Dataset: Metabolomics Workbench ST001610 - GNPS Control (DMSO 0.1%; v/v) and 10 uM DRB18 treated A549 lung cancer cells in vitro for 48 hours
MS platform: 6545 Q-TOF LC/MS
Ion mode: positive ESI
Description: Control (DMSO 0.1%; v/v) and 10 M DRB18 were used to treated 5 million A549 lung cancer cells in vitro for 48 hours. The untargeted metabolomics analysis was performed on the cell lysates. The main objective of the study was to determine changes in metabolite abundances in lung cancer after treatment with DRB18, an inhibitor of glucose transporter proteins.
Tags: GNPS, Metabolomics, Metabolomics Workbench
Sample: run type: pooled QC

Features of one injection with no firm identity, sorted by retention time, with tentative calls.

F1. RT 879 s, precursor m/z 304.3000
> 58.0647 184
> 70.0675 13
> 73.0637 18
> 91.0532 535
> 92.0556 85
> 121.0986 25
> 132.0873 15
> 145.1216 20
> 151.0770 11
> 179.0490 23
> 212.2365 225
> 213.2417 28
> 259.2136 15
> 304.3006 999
Tentative composition C21H38N+. This spectrum alone may not be enough to confirm it.
Peaks:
  m/z 304.3006 precursor
  m/z 212.2365 C14H30N+ (loss of C7H8)
  m/z 91.0532 C7H7+
  m/z 58.0647 C3H8N+
Ranked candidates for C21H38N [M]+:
  Benzododecinium, CCCCCCCCCCCC[N+](C)(C)Cc1ccccc1 (0.54)
  something else (0.46)

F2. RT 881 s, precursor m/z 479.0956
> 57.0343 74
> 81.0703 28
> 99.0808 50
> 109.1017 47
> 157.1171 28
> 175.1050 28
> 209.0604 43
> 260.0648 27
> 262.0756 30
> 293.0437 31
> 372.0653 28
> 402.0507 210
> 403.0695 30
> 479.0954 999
Low-mass fragments fit 109.1017 C8H13+, 99.0808 C6H11O+, 81.0703 C6H9+.

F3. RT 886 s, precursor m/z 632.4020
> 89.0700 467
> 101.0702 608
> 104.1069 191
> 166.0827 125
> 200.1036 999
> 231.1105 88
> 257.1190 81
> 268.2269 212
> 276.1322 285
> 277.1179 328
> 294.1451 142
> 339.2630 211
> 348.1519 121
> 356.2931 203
[M+H]+ of C33H53N5O7; probably CCCCCCCCCCCCCC(=O)NCC(=O)NC(C)C(=O)NC(CCC(N)=O)C(=O)NC(Cc1ccccc1)C(=O)O or a near isomer.
Peaks:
  m/z 348.1519 C12H22N5O7+
  m/z 339.2630 C19H35N2O3+
  m/z 294.1451 C14H20N3O4+
  m/z 277.1179 C14H17N2O4+
  m/z 268.2269 C16H30NO2+
  m/z 200.1036 C8H14N3O3+
  m/z 166.0827 C4H12N3O4+
  m/z 104.1069 C5H14NO+
  m/z 101.0702 C4H9N2O+
  m/z 89.0700 C3H9N2O+
Ranked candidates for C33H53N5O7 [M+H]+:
  CCCCCCCCCCCCCC(=O)NCC(=O)NC(C)C(=O)NC(CCC(N)=O)C(=O)NC(Cc1ccccc1)C(=O)O (0.70)
  something else (0.30)

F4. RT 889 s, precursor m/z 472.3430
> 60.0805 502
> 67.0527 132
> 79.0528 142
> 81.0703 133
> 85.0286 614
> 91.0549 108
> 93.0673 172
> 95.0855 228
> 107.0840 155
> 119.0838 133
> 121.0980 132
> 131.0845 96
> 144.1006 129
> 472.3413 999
Low-mass fragments fit 95.0855 C7H11+, 85.0286 C4H5O2+, 81.0703 C6H9+, 60.0805 C3H10N+. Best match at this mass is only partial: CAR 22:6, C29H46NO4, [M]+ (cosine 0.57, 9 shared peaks).

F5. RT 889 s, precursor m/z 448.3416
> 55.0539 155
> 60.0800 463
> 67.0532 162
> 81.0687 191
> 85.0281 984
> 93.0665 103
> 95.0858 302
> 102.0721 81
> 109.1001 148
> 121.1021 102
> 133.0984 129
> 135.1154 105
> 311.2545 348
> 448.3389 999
Low-mass fragments fit 95.0858 C7H11+, 85.0281 C4H5O2+, 60.0800 C3H10N+, 55.0539 C4H7+.

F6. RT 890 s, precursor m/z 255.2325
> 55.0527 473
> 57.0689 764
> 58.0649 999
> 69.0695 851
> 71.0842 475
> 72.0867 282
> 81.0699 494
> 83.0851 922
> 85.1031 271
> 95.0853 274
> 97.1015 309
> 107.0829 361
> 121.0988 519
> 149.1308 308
Ion formula C16H31O2+; adduct and structure open. A better scan would help confirm this. Much of the strong signal is not assigned to this ion.

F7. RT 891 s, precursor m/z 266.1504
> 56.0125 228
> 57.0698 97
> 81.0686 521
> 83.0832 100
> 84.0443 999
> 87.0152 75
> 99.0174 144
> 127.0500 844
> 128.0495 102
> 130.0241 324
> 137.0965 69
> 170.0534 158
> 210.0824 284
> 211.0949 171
Likely formula C13H19N3O3 ([M+H]+, ion C13H20N3O3+).
Peaks:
  m/z 211.0949 C9H13N3O3+•
  m/z 137.0965 C9H13O+
  m/z 130.0241 C3H4N3O3+
  m/z 128.0495 C9H6N+
  m/z 127.0500 C5H7N2O2+
  m/z 84.0443 C4H6NO+
  m/z 57.0698 C4H9+
  m/z 56.0125 C2H2NO+
Ranked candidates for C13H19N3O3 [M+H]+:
  C=CCn1c(=O)n(CC=C)c(=O)n(C(C)(C)C)c1=O (in silico) (0.10)
  1-butyl-3,5-bis(prop-2-enyl)-1,3,5-triazinane-2,4,6-trione, C=CCn1c(=O)n(CC=C)c(=O)n(CCCC)c1=O (0.04)
  something else (0.86)

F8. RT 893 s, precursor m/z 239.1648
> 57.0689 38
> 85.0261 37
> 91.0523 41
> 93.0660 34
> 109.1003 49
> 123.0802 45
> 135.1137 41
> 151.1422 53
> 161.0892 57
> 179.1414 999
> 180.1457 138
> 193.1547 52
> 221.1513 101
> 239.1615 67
Likely formula C14H22O3 ([M+H]+, ion C14H23O3+).

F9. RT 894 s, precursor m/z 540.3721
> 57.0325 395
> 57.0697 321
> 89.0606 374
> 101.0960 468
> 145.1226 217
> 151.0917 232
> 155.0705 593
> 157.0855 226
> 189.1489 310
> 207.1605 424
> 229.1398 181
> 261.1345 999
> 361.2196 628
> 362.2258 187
Likely formula C26H50O10 ([M+NH4]+, ion C26H54NO10+).
Peaks:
  m/z 189.1489 C10H21O3+
  m/z 157.0855 C8H13O3+
  m/z 155.0705 C8H11O3+
  m/z 145.1226 C8H17O2+
  m/z 101.0960 C6H13O+
  m/z 89.0606 C4H9O2+
  m/z 57.0697 C4H9+
  m/z 57.0325 C3H5O+
Ranked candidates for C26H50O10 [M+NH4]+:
  bis[2-[2-(2-butoxyethoxy)ethoxy]ethyl] hexanedioate, CCCCOCCOCCOCCOC(=O)CCCCC(=O)OCCOCCOCCOCCCC (0.47)
  something else (0.53)

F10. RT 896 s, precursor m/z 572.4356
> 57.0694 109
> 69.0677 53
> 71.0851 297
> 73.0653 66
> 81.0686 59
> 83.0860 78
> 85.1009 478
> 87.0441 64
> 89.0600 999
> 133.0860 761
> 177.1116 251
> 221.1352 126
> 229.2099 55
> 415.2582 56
Tentatively CCCCCCCCCCOCCOCCOCCOCCOCCOCCOCCOCCOCCO or a related isomer (C28H58O10, [M+NH4]+). Class: Organooxygen compounds.
Peaks:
  m/z 177.1116 C8H17O4+
  m/z 133.0860 C6H13O3+
  m/z 89.0600 C4H9O2+
  m/z 87.0441 C4H7O2+
  m/z 85.1009 C6H13+
  m/z 83.0860 C6H11+
  m/z 73.0653 C4H9O+
  m/z 71.0851 C5H11+
  m/z 57.0694 C4H9+
Ranked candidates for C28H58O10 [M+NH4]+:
  CCCCCCCCCCOCCOCCOCCOCCOCCOCCOCCOCCOCCO (0.52)
  CC(C)CCCCCCCOCCOCCOCCOCCOCCOCCOCCOCCOCCO (0.04)
  something else (0.44)

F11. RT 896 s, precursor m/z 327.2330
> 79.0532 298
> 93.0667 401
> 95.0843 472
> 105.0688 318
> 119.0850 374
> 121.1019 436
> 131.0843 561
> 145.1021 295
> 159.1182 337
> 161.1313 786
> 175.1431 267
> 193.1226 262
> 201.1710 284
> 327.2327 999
Tentative composition C22H31O2+.

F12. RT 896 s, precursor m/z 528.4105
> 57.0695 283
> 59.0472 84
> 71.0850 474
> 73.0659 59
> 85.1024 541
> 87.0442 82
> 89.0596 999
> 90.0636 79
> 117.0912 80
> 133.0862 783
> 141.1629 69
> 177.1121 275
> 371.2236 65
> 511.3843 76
Tentatively CCCCCCCCCCOCCOCCOCCOCCOCCOCCOCCOCCO or a related isomer (C26H54O9, [M+NH4]+). Class: Organooxygen compounds.
Peaks:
  m/z 511.3843 C26H55O9+ (loss of NH3)
  m/z 177.1121 C8H17O4+
  m/z 141.1629 C10H21+
  m/z 133.0862 C6H13O3+
  m/z 117.0912 C6H13O2+
  m/z 89.0596 C4H9O2+
  m/z 87.0442 C4H7O2+
  m/z 71.0850 C5H11+
  m/z 57.0695 C4H9+
Ranked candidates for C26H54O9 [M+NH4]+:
  CCCCCCCCCCOCCOCCOCCOCCOCCOCCOCCOCCO (0.70)
  something else (0.30)

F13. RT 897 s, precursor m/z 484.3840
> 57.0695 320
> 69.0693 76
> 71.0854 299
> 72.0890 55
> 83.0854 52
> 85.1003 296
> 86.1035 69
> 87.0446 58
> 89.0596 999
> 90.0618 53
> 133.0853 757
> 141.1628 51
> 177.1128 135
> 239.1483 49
Tentatively CCCCCCCCCCOCCOCCOCCOCCOCCOCCOCCO or a related isomer (C24H50O8, [M+NH4]+). Class: Organooxygen compounds.
Peaks:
  m/z 239.1483 C10H23O6+
  m/z 177.1128 C8H17O4+
  m/z 141.1628 C10H21+
  m/z 133.0853 C6H13O3+
  m/z 89.0596 C4H9O2+
  m/z 87.0446 C4H7O2+
  m/z 85.1003 C6H13+
  m/z 83.0854 C6H11+
  m/z 71.0854 C5H11+
  m/z 69.0693 C5H9+
  m/z 57.0695 C4H9+
Ranked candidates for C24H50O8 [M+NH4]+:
  CCCCCCCCCCOCCOCCOCCOCCOCCOCCOCCO (0.65)
  something else (0.35)

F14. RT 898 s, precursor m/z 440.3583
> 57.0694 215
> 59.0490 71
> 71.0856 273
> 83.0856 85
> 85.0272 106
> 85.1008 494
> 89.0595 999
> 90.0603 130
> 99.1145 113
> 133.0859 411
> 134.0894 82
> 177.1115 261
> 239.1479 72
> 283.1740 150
Tentatively CCCCCCCCCCOCCOCCOCCOCCOCCOCCO or a related isomer (C22H46O7, [M+NH4]+). Class: Organooxygen compounds.
Peaks:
  m/z 283.1740 C12H27O7+
  m/z 239.1479 C10H23O6+
  m/z 177.1115 C8H17O4+
  m/z 133.0859 C6H13O3+
  m/z 89.0595 C4H9O2+
  m/z 85.1008 C6H13+
  m/z 83.0856 C6H11+
  m/z 71.0856 C5H11+
  m/z 59.0490 C3H7O+
  m/z 57.0694 C4H9+
Ranked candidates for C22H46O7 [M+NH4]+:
  CCCCCCCCCCOCCOCCOCCOCCOCCOCCO (0.61)
  CC(C)CCCCCCCOCCOCCOCCOCCOCCOCCO (0.06)
  something else (0.33)

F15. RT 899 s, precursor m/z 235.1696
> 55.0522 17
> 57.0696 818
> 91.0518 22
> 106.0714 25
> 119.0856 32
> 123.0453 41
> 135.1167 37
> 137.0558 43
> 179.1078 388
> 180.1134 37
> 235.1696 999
Tentatively 3,5-Ditert-butyl-4-hydroxybenzaldehyde, CC(C)(C)c1cc(C=O)cc(C(C)(C)C)c1O (C15H22O2, [M+H]+). A better scan would help confirm this.
Peaks:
  m/z 235.1696 precursor
  m/z 135.1167 C10H15+
  m/z 57.0696 C4H9+
Ranked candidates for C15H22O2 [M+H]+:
  3,5-Ditert-butyl-4-hydroxybenzaldehyde, CC(C)(C)c1cc(C=O)cc(C(C)(C)C)c1O (0.53)
  3,5-Di-tert-butylsalicylaldehyde, CC(C)(C)c1cc(C=O)c(O)c(C(C)(C)C)c1 (0.09)
  something else (0.38)

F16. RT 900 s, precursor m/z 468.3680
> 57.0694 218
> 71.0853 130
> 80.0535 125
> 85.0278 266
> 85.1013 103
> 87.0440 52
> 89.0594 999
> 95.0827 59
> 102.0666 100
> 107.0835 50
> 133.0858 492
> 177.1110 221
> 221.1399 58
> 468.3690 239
Low-mass fragments fit 133.0858 C6H13O3+, 89.0594 C4H9O2+, 87.0440 C4H7O2+, 85.1013 C6H13+, 85.0278 C4H5O2+, 71.0853 C5H11+, 57.0694 C4H9+.

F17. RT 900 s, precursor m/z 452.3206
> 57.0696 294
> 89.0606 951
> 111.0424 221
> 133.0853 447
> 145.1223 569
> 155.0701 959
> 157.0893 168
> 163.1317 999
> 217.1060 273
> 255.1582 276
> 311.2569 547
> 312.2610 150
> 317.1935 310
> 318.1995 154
Ion formula C22H46NO8+; adduct and structure open. A better scan would help confirm this.
Peaks:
  m/z 311.2569 C19H35O3+
  m/z 217.1060 C10H17O5+
  m/z 157.0893 C11H11N+•
  m/z 155.0701 C8H11O3+
  m/z 145.1223 C8H17O2+
  m/z 133.0853 C6H13O3+
  m/z 89.0606 C4H9O2+
  m/z 57.0696 C4H9+

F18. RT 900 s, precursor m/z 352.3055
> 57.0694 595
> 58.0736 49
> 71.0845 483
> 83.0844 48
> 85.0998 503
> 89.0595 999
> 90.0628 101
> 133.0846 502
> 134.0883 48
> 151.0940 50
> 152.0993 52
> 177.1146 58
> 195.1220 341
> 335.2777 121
Mass differences fit NH3 to 335.2777. Low-mass fragments fit 89.0595 C4H9O2+, 57.0694 C4H9+.

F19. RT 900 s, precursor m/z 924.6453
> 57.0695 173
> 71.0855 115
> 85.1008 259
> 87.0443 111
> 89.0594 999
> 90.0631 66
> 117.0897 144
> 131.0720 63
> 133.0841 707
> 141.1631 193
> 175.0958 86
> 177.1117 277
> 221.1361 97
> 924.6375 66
Tentatively CCCCCCCCCCOCCOCCOCCOCCOCCOCCOCCOCCOCCOCCOCCOCCOCCOCCOCCOCCOCCO or a related isomer (C44H90O18, [M+NH4]+).
Peaks:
  m/z 924.6375 precursor
  m/z 177.1117 C8H17O4+
  m/z 175.0958 C8H15O4+
  m/z 141.1631 C10H21+
  m/z 89.0594 C4H9O2+
  m/z 87.0443 C4H7O2+
  m/z 85.1008 C6H13+
  m/z 71.0855 C5H11+
  m/z 57.0695 C4H9+
Ranked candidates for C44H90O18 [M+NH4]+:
  CCCCCCCCCCOCCOCCOCCOCCOCCOCCOCCOCCOCCOCCOCCOCCOCCOCCOCCOCCOCCO (0.41)
  something else (0.59)

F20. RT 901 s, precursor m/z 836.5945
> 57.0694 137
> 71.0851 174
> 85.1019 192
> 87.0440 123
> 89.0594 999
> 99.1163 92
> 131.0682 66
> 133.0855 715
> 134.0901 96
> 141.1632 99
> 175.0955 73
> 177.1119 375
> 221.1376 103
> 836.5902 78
Tentatively CCCCCCCCCCOCCOCCOCCOCCOCCOCCOCCOCCOCCOCCOCCOCCOCCOCCOCCO or a related isomer (C40H82O16, [M+NH4]+). Class: Organooxygen compounds.
Peaks:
  m/z 836.5902 precursor
  m/z 221.1376 C10H21O5+
  m/z 177.1119 C8H17O4+
  m/z 175.0955 C8H15O4+
  m/z 141.1632 C10H21+
  m/z 133.0855 C6H13O3+
  m/z 99.1163 C7H15+
  m/z 89.0594 C4H9O2+
  m/z 87.0440 C4H7O2+
  m/z 85.1019 C6H13+
  m/z 71.0851 C5H11+
  m/z 57.0694 C4H9+
Ranked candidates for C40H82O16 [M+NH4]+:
  CCCCCCCCCCOCCOCCOCCOCCOCCOCCOCCOCCOCCOCCOCCOCCOCCOCCOCCO (0.43)
  something else (0.57)

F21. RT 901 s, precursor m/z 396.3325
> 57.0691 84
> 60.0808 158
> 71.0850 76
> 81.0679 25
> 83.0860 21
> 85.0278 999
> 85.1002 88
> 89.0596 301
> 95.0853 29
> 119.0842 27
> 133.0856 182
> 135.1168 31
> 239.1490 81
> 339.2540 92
Low-mass fragments fit 133.0856 C6H13O3+, 89.0596 C4H9O2+, 85.0278 C4H5O2+, 71.0850 C5H11+, 60.0808 C3H10N+.

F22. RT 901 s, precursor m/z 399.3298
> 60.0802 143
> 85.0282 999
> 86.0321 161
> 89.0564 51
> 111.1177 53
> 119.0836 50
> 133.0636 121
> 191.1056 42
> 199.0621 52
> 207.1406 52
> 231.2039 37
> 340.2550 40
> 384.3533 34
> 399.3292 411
Low-mass fragments fit 85.0282 C4H5O2+, 60.0802 C3H10N+.

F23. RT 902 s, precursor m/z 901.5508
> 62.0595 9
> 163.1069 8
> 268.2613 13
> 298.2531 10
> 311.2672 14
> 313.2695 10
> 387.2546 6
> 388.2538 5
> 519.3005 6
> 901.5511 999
Tentative composition C42H86KO17+. This ion alone may not settle the call.

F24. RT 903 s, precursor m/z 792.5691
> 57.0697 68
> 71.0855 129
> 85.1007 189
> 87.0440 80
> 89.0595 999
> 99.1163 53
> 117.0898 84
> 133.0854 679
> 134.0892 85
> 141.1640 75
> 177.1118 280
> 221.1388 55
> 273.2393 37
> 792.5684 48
Tentatively CCCCCCCCCCOCCOCCOCCOCCOCCOCCOCCOCCOCCOCCOCCOCCOCCOCCO or a related isomer (C38H78O15, [M+NH4]+). Class: Organooxygen compounds.
Peaks:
  m/z 792.5684 precursor
  m/z 221.1388 C10H21O5+
  m/z 177.1118 C8H17O4+
  m/z 141.1640 C10H21+
  m/z 133.0854 C6H13O3+
  m/z 99.1163 C7H15+
  m/z 89.0595 C4H9O2+
  m/z 87.0440 C4H7O2+
  m/z 85.1007 C6H13+
  m/z 71.0855 C5H11+
  m/z 57.0697 C4H9+
Ranked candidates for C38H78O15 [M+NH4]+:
  CCCCCCCCCCOCCOCCOCCOCCOCCOCCOCCOCCOCCOCCOCCOCCOCCOCCO (0.70)
  something else (0.30)

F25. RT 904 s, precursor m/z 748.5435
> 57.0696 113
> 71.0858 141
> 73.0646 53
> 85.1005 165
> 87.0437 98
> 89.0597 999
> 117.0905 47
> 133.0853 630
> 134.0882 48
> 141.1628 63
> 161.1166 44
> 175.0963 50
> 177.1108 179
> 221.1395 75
Tentatively CCCCCCCCCCOCCOCCOCCOCCOCCOCCOCCOCCOCCOCCOCCOCCOCCO or a related isomer (C36H74O14, [M+NH4]+). Class: Organooxygen compounds.
Peaks:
  m/z 175.0963 C8H15O4+
  m/z 161.1166 C8H17O3+
  m/z 141.1628 C10H21+
  m/z 133.0853 C6H13O3+
  m/z 117.0905 C6H13O2+
  m/z 89.0597 C4H9O2+
  m/z 87.0437 C4H7O2+
  m/z 85.1005 C6H13+
  m/z 73.0646 C4H9O+
  m/z 71.0858 C5H11+
  m/z 57.0696 C4H9+
Ranked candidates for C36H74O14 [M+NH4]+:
  CCCCCCCCCCOCCOCCOCCOCCOCCOCCOCCOCCOCCOCCOCCOCCOCCO (0.60)
  something else (0.40)

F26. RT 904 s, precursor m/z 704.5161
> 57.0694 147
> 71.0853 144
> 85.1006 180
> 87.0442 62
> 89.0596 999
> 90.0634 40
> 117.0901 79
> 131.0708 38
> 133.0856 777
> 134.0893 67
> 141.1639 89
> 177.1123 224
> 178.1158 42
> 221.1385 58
Tentatively CCCCCCCCCCOCCOCCOCCOCCOCCOCCOCCOCCOCCOCCOCCOCCO or a related isomer (C34H70O13, [M+NH4]+). Class: Organooxygen compounds.
Peaks:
  m/z 221.1385 C10H21O5+
  m/z 177.1123 C8H17O4+
  m/z 141.1639 C10H21+
  m/z 133.0856 C6H13O3+
  m/z 117.0901 C6H13O2+
  m/z 89.0596 C4H9O2+
  m/z 87.0442 C4H7O2+
  m/z 85.1006 C6H13+
  m/z 71.0853 C5H11+
  m/z 57.0694 C4H9+
Ranked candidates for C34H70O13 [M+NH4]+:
  CCCCCCCCCCOCCOCCOCCOCCOCCOCCOCCOCCOCCOCCOCCOCCO (0.52)
  something else (0.48)

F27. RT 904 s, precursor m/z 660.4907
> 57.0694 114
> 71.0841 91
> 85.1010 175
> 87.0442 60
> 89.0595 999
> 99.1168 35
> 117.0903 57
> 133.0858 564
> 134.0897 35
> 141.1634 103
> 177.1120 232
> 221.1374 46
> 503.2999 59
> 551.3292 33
Tentatively CCCCCCCCCCOCCOCCOCCOCCOCCOCCOCCOCCOCCOCCOCCO or a related isomer (C32H66O12, [M+NH4]+). Class: Organooxygen compounds.
Peaks:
  m/z 221.1374 C10H21O5+
  m/z 177.1120 C8H17O4+
  m/z 141.1634 C10H21+
  m/z 133.0858 C6H13O3+
  m/z 117.0903 C6H13O2+
  m/z 89.0595 C4H9O2+
  m/z 87.0442 C4H7O2+
  m/z 85.1010 C6H13+
  m/z 57.0694 C4H9+
Ranked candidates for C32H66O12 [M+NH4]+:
  CCCCCCCCCCOCCOCCOCCOCCOCCOCCOCCOCCOCCOCCOCCO (0.60)
  something else (0.40)

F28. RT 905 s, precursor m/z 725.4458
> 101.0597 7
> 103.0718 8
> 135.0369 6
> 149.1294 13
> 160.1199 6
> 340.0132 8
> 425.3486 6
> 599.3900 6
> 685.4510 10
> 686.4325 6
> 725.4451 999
Ion formula C34H70KO13+; adduct and structure open. This ion alone may not settle the call.

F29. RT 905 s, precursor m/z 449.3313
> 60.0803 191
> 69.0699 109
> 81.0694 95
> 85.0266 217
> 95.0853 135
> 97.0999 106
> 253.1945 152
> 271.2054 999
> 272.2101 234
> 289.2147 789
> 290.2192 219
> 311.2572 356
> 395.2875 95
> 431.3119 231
Low-mass fragments fit 95.0853 C7H11+, 81.0694 C6H9+, 69.0699 C5H9+, 60.0803 C3H10N+.
